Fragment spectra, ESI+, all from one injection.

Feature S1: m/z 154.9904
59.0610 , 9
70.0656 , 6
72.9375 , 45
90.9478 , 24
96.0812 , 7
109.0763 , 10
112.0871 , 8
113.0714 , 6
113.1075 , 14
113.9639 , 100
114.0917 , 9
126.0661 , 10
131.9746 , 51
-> Likely inorganic or metal-containing ion. Confidence 0.80. RT = 332 s

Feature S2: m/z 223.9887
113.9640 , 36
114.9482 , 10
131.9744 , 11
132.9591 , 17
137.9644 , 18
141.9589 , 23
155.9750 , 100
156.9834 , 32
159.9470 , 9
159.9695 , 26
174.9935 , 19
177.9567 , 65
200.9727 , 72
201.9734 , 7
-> Likely inorganic or metal-containing ion. Confidence 0.80. RT = 332 s

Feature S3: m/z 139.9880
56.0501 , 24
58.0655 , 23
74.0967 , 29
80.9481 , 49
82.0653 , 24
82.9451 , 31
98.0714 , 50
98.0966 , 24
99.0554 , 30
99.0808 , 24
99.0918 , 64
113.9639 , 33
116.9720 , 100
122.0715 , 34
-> Likely inorganic or metal-containing ion. A better scan would help confirm this. Confidence 0.78. RT = 334 s

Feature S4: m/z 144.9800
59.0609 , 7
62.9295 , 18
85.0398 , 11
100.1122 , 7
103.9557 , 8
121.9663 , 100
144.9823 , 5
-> Likely inorganic or metal-containing ion. A better scan would help confirm this. Confidence 0.69. RT = 334 s

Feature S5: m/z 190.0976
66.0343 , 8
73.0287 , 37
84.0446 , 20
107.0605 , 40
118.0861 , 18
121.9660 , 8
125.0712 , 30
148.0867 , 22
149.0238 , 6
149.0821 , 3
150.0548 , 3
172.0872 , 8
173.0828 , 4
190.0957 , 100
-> Mass differences fit H2O to 172.0872, C2H2O to 148.0867. Small ions: 148.0867 C8H10N3+, 107.0605 C6H7N2+, 84.0446 C4H6NO+, 66.0343 C4H4N+. Often a marker: 84.0446 (glutamate or glutamine fragment); isomers are possible. RT = 335 s

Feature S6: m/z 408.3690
57.0705 , 29 <C4H9+>
59.0497 , 60 <C3H7O+>
71.0857 , 11 <C5H11+>
73.0290 , 11 <C3H5O2+>
80.9481 , 58
82.9451 , 13
85.1012 , 13 <C6H13+>
89.0598 , 82
103.0756 , 90 <C5H11O2+>
133.0862 , 38
143.0814 , 12
147.1019 , 14 <C7H15O3+>
195.1233 , 14 <C8H19O5+>
209.1383 , 100 <C9H21O5+>
-> Best ion formula, uncertain: C22H50NO5+. Likely class: Organooxygen compounds. Confidence 0.64. RT = 336 s.
Possible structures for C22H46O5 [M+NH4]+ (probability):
1-[2-[2-[2-(2-methoxyethoxy)ethoxy]ethoxy]ethoxy]tridecane, CCCCCCCCCCCCCOCCOCCOCCOCCOC, p=0.34
something else, p=0.66

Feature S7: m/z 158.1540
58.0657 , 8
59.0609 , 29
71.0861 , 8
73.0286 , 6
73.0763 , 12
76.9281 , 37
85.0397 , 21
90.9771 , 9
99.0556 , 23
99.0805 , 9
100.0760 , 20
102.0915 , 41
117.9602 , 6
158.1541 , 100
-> Likely formula C9H19NO ([M+H]+, ion C9H20NO+). RT = 339 s

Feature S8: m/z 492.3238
57.0706 , 10 <C4H9+>
251.0469 , 42 <C12H12O4P+>
307.1091 , 65 <C16H20O4P+>
363.1725 , 100 <C20H28O4P+>
364.1772 , 8
419.2354 , 38 <C24H36O4P+ (C4H11N lost)>
475.2965 , 12 <C28H44O4P+ (NH3 lost)>
-> [M+NH4]+ of C28H43O4P; best candidate, uncertain: bis(2,4-ditert-butylphenyl) hydrogen phosphate, CC(C)(C)c1ccc(OP(=O)(O)Oc2ccc(C(C)(C)C)cc2C(C)(C)C)c(C(C)(C)C)c1. Likely class: Organic phosphoric acids and derivatives. Confidence 0.64. RT = 341 s.
Possible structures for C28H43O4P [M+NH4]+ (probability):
bis(2,4-ditert-butylphenyl) hydrogen phosphate, CC(C)(C)c1ccc(OP(=O)(O)Oc2ccc(C(C)(C)C)cc2C(C)(C)C)c(C(C)(C)C)c1, p=0.64
bis(2,6-ditert-butylphenyl) hydrogen phosphate, CC(C)(C)c1cccc(C(C)(C)C)c1OP(=O)(O)Oc1c(C(C)(C)C)cccc1C(C)(C)C, p=0.04
bis(3,5-ditert-butylphenyl) hydrogen phosphate, CC(C)(C)c1cc(OP(=O)(O)Oc2cc(C(C)(C)C)cc(C(C)(C)C)c2)cc(C(C)(C)C)c1, p=0.03
something else, p=0.29

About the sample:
Source given for the study: environmental samples
Instrument: Q Exactive
Study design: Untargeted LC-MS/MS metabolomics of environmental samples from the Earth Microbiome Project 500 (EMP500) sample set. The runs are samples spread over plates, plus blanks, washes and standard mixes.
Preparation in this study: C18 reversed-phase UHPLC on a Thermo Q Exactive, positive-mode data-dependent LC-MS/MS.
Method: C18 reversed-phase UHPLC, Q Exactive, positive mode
Title: EMP 500 Metabolomics
MassIVE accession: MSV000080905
